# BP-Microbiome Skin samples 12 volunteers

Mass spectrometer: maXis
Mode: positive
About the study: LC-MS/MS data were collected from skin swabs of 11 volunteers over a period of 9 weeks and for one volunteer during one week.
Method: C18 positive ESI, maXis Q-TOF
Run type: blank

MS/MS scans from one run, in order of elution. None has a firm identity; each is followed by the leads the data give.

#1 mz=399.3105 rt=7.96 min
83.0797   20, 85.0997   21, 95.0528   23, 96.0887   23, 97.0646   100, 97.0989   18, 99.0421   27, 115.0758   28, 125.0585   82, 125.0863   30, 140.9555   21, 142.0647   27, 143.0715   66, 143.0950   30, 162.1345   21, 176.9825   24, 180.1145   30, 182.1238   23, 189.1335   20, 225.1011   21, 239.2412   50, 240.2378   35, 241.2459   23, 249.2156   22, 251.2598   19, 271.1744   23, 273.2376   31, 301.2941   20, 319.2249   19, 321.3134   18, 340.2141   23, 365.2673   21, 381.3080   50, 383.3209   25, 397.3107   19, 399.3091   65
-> Ion formula probably C23H43O5+. Some main peaks are unassigned, so the spectrum may be mixed.

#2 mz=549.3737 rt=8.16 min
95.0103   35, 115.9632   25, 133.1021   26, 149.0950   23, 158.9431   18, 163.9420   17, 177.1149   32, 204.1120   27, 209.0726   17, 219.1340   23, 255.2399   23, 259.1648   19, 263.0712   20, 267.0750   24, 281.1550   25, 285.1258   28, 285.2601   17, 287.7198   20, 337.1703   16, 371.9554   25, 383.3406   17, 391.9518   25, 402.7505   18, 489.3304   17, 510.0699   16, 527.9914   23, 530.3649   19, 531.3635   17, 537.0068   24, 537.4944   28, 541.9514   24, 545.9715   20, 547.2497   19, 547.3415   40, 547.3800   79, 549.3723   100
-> Precursor loses H2O to 531.3635. Low-mass fragments fit 133.1021 C10H13+.

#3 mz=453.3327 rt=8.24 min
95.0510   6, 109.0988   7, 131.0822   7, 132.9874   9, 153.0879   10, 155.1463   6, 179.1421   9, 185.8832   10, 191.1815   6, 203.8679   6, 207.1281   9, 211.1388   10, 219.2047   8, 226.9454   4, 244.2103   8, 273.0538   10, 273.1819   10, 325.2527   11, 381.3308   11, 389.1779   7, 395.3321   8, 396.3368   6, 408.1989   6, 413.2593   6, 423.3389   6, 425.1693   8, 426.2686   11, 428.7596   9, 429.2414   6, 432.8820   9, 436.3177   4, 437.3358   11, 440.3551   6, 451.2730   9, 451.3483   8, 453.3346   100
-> The ion is C28H46NaO3+. This ion alone may not settle the call.

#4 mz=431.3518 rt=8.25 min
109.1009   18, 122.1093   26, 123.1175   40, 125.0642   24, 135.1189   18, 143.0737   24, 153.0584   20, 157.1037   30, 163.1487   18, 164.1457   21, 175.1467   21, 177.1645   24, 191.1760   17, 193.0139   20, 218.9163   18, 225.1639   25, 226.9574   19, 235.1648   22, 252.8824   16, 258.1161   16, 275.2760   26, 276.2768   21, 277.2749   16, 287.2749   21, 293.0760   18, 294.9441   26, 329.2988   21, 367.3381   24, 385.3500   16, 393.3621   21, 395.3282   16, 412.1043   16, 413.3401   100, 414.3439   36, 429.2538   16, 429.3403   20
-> The ion is C28H47O3+.

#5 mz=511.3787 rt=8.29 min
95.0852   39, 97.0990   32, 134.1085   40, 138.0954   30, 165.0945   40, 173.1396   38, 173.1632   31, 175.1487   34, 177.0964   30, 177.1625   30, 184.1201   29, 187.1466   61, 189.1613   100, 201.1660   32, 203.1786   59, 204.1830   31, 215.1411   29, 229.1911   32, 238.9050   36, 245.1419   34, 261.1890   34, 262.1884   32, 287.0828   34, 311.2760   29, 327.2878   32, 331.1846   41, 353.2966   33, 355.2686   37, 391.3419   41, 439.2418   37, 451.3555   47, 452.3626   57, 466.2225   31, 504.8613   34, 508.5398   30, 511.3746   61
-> Ion formula probably C33H51O4+. A better scan would help confirm this. Some main peaks are unassigned, so the spectrum may be mixed.

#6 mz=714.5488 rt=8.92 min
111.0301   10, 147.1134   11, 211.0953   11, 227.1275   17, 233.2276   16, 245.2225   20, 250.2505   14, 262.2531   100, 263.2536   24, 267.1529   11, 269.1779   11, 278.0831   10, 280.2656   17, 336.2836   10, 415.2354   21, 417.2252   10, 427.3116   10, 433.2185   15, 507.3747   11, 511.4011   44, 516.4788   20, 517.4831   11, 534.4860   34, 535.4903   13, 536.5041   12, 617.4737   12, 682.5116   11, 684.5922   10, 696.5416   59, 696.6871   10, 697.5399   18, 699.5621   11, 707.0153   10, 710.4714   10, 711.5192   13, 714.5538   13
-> Probably HexCer 34:2;O3, C40H75NO9, as [M+H]+.
Fragment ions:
- 714.5538: C40H76NO9+ precursor
- 696.5416: C40H74NO8+ (H2O lost)
- 617.4737: C38H65O6+ (C2H11NO3 lost)
- 536.5041: C34H66NO3+
- 534.4860: C34H64NO3+
- 517.4831: C31H65O5+
- 516.4788: C34H62NO2+
- 511.4011: C30H55O6+
- 415.2354: C21H35O8+
- 280.2656: C18H34NO+
- 262.2531: C18H32N+
- 250.2505: C17H32N+
- 233.2276: C17H29+
- 227.1275: C12H19O4+
- 211.0953: C11H15O4+
- 111.0301: C2H7O5+

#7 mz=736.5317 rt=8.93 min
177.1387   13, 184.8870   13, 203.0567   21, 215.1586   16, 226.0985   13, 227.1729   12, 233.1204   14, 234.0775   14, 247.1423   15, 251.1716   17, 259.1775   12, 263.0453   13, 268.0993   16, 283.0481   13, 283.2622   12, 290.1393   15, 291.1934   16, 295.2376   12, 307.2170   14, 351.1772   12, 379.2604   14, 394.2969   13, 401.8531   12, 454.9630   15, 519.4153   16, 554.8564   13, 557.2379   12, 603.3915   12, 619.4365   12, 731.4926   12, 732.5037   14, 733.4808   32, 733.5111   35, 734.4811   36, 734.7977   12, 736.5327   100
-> The ion is C40H75NNaO9+. This ion alone may not settle the call.

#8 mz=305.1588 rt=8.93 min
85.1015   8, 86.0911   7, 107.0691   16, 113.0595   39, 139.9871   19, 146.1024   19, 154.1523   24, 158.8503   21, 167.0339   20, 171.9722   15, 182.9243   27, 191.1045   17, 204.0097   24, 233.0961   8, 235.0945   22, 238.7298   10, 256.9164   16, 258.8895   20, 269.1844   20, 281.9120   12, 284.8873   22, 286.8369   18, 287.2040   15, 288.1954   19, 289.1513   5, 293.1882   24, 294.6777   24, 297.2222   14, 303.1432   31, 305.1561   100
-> Low-mass fragments fit 107.0691 C4H11O3+, 85.1015 C6H13+.

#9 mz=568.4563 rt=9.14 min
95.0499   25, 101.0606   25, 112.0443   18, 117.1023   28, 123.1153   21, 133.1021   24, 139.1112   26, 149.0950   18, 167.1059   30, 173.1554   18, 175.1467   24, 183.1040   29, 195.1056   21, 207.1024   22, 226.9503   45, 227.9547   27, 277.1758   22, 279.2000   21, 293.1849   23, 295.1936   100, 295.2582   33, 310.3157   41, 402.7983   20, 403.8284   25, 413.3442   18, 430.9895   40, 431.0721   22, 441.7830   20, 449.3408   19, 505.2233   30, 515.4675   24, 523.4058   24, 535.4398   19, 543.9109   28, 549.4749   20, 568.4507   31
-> Low-mass fragments fit 133.1021 C10H13+, 117.1023 C5H13N2O+, 101.0606 C5H9O2+.

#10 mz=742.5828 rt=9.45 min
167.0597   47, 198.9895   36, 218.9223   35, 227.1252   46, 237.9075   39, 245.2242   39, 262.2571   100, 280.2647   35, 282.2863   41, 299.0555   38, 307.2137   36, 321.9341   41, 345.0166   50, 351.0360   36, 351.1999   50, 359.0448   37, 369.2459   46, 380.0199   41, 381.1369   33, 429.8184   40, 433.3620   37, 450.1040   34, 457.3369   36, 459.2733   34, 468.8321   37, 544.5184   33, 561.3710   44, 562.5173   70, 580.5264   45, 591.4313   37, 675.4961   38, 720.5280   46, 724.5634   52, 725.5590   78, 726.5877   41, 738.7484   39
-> Ion formula probably C42H80NO9+.

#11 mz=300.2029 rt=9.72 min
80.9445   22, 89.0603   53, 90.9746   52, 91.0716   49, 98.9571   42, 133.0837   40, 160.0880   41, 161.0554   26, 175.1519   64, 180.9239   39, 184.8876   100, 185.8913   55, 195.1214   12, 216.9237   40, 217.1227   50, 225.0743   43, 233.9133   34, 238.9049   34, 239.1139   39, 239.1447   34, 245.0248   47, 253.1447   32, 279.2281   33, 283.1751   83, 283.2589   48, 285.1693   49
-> Precursor loses NH3 to 283.1751. Low-mass fragments fit 89.0603 C4H9O2+. Commonly read as 89.0603 (polyethylene glycol unit), though other structures fit.
